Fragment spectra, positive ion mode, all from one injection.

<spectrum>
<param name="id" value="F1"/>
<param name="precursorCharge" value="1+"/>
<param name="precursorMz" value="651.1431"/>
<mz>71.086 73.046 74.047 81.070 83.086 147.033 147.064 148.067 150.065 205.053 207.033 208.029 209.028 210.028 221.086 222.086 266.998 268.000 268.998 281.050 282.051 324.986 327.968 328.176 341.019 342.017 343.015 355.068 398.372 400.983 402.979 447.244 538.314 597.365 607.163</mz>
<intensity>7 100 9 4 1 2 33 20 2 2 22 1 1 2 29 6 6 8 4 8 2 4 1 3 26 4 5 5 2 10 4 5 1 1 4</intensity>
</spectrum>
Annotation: Likely siloxane background ion. Estimated probability 0.95. RT = 24.1 min

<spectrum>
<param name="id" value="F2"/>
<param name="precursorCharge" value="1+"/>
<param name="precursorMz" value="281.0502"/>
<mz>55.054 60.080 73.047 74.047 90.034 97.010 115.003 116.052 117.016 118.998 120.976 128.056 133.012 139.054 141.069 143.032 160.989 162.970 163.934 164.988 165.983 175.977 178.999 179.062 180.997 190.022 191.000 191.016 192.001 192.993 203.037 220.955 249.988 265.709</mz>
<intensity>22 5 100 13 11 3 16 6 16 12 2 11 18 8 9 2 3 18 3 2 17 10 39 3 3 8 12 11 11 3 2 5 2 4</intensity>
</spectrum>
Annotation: Likely siloxane background ion. A better scan would help confirm this. Estimated probability 0.93. RT = 24.0 min

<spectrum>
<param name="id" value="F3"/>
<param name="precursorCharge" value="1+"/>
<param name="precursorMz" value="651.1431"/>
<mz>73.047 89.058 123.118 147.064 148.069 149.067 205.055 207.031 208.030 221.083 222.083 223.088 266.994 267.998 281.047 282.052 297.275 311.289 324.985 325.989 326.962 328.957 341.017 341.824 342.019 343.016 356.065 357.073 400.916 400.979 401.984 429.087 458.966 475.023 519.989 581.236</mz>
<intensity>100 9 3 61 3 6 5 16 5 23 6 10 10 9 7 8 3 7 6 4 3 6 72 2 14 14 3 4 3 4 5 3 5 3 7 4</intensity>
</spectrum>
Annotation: Likely siloxane background ion. Estimated probability 0.95. RT = 24.0 min

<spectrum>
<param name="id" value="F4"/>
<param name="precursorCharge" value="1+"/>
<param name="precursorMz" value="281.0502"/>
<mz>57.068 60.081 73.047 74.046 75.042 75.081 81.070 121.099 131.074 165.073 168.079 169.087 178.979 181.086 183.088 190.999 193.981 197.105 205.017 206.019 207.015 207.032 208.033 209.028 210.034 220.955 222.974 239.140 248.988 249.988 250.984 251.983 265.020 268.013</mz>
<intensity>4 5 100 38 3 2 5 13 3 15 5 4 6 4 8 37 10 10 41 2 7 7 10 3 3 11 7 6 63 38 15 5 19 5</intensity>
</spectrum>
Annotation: Likely siloxane background ion. Estimated probability 0.95. RT = 24.0 min

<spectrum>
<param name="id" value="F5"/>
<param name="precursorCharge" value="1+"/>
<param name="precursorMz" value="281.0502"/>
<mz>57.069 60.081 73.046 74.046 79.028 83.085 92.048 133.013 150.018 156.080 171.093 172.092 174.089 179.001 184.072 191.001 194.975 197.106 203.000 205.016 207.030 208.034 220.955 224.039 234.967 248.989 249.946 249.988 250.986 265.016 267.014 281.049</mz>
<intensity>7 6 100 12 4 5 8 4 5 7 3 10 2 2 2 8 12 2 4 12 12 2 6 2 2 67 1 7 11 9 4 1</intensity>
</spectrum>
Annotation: Likely siloxane background ion. Estimated probability 0.95. RT = 24.1 min

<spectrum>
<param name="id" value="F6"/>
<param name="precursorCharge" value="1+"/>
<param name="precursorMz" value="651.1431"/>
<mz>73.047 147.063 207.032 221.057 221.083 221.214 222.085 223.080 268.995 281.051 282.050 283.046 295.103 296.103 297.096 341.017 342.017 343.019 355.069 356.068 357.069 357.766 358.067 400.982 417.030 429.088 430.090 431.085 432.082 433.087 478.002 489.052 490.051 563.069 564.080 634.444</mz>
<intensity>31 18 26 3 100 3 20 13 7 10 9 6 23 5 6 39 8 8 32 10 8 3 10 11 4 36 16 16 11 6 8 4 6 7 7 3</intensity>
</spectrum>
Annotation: Likely siloxane background ion. Estimated probability 0.95. RT = 24.0 min

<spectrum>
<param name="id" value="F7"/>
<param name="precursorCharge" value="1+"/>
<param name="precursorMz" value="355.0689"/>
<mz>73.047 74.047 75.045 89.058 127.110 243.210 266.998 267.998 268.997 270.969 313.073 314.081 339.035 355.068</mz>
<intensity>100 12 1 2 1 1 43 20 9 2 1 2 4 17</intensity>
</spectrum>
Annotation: Likely siloxane background ion. Estimated probability 0.95. RT = 24.1 min

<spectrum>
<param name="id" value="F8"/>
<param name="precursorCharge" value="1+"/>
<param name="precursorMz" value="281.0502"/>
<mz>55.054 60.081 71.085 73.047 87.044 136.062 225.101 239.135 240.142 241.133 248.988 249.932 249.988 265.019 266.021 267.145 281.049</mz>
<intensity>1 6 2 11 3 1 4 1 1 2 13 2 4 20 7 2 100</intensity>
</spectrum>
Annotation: Small ions: 87.044 C4H7O2+, 71.085 C5H11+, 60.081 C3H10N+, 55.054 C4H7+. No formula scored well. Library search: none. RT = 24.1 min

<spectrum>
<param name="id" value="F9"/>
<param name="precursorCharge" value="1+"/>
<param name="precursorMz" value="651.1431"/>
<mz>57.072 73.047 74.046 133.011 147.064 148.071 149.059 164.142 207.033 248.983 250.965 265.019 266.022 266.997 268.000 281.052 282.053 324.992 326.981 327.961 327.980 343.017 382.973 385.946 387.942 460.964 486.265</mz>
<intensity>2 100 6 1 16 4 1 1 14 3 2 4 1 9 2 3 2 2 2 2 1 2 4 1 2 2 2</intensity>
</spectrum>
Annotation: Likely siloxane background ion. Estimated probability 0.95. RT = 24.0 min

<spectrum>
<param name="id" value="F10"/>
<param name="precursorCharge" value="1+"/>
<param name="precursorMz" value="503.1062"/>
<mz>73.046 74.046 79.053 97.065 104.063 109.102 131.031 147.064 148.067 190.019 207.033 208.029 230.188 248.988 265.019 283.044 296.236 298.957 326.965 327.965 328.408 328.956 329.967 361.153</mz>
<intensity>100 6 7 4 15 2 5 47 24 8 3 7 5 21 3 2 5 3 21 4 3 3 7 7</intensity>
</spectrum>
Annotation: Likely siloxane background ion. Estimated probability 0.95. RT = 24.0 min

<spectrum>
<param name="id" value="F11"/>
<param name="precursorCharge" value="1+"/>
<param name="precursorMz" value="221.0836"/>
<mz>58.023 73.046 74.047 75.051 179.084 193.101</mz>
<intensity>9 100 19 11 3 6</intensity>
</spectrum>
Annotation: Likely siloxane background ion. Estimated probability 0.95. RT = 24.0 min

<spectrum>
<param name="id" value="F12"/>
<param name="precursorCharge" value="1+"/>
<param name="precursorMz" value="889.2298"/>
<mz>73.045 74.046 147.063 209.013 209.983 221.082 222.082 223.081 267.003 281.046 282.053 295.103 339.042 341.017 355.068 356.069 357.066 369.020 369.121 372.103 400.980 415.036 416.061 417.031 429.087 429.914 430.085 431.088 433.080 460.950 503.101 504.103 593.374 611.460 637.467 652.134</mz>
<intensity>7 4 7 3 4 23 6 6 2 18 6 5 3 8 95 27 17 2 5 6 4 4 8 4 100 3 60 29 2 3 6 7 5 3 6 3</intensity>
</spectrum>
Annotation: Likely siloxane background ion. Estimated probability 0.95. RT = 24.0 min

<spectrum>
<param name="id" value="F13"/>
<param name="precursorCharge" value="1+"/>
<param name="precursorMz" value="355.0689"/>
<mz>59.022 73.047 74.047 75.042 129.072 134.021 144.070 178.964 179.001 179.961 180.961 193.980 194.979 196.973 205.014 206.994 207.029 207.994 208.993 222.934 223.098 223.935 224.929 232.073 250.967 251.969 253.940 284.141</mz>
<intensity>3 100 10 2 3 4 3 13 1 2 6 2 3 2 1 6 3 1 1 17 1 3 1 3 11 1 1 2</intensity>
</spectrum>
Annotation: Likely siloxane background ion. Estimated probability 0.95. RT = 24.0 min

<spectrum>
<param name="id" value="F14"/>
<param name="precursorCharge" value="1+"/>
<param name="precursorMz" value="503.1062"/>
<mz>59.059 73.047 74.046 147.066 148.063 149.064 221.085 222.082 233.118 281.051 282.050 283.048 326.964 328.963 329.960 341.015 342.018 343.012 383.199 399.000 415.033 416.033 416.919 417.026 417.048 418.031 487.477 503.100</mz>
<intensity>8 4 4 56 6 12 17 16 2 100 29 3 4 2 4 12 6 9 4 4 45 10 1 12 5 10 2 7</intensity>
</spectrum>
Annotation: Likely siloxane background ion. Estimated probability 0.95. RT = 24.0 min

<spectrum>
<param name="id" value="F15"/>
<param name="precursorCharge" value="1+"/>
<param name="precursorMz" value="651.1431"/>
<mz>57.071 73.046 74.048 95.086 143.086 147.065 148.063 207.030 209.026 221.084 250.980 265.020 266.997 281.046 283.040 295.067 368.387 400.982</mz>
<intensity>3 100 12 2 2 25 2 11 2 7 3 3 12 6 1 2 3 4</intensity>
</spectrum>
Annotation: Likely siloxane background ion. Estimated probability 0.95. RT = 24.0 min

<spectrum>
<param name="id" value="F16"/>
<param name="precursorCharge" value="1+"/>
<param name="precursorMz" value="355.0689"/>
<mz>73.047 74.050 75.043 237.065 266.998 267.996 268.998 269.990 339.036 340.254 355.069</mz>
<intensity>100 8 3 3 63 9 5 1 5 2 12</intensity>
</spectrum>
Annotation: Likely siloxane background ion. Estimated probability 0.95. RT = 24.0 min

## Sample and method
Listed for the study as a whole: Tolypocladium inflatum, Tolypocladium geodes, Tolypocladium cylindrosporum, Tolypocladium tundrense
MS platform: 6545 Q-TOF LC/MS
Preparation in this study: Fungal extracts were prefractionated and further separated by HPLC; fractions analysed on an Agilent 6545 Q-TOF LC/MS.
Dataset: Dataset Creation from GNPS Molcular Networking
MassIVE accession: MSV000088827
